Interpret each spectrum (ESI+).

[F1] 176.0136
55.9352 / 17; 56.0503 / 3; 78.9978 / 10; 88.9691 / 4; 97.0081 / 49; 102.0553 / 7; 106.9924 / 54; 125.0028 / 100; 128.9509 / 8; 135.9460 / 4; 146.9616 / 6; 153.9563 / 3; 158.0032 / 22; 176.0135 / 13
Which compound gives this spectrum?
Precursor loses H2O to 158.0032. Retention time: 3.0 min.

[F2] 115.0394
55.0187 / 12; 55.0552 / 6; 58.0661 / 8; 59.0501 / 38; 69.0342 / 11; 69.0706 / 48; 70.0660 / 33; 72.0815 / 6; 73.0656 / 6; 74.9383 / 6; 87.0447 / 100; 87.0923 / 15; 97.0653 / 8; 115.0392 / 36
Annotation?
Precursor loses CO to 87.0447, CH2O2 to 69.0342, C2H4O2 to 55.0187. By mass alone: 87.0447 C4H7O2+, 59.0501 C3H7O+, 55.0187 C3H3O+. Retention time: 3.1 min.

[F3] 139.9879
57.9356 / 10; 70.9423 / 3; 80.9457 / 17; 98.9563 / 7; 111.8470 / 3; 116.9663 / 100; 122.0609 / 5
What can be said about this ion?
Likely inorganic or metal-containing ion. Retention time: 3.1 min.

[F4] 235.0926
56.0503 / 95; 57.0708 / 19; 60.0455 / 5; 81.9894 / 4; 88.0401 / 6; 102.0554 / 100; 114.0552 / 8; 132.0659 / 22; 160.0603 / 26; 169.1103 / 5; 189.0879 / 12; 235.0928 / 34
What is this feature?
Precursor loses CH2O2 to 189.0879, C2H5NO2 to 160.0603. Tentatively Ethylenediaminetriacetic acid, O=C(O)CNCCN(CC(=O)O)CC(=O)O (C8H14N2O6, [M+H]+). Retention time: 3.3 min.
Possible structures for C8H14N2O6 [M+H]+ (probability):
  Ethylenediaminetriacetic acid, O=C(O)CNCCN(CC(=O)O)CC(=O)O 0.69
  something else 0.31

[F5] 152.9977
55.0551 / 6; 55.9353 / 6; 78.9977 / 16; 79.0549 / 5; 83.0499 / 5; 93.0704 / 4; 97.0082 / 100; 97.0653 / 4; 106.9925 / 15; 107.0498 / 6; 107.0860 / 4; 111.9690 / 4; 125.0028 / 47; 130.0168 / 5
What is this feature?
Likely metal adduct ion. Retention time: 3.4 min.

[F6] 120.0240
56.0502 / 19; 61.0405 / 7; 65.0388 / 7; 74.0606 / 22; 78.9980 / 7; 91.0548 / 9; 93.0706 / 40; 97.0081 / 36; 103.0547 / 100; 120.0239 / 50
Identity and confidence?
Unassigned. Retention time: 3.5 min.

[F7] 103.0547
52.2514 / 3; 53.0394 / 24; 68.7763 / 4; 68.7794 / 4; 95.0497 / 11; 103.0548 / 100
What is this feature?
Ion formula C8H7+; adduct and structure open. This scan alone may not settle the call. Retention time: 3.6 min.

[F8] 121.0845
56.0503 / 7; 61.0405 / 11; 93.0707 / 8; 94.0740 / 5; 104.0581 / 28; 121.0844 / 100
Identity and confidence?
Precursor loses NH3 to 104.0581, HCN to 94.0740. Retention time: 3.7 min.

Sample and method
Acquired on: Q Exactive
Preparation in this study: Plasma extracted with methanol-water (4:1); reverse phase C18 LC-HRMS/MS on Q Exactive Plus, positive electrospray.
Method: C18 positive, Q Exactive Plus
Run type: pooled QC
Study: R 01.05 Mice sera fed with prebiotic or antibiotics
Tags: C57Bl/6, Mice, plasma
